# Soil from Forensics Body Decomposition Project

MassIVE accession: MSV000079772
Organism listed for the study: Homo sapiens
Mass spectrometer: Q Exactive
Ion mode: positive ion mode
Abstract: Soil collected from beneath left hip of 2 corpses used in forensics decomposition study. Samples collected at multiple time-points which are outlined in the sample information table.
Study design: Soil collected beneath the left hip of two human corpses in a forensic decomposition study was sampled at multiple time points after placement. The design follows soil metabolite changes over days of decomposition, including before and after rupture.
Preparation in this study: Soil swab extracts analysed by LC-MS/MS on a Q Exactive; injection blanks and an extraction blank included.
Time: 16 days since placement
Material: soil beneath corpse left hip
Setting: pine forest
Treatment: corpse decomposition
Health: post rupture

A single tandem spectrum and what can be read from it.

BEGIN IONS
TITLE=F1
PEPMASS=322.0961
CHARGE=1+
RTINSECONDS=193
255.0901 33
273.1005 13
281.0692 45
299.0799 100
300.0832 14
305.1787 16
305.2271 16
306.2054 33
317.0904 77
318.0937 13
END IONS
No confident formula. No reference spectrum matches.
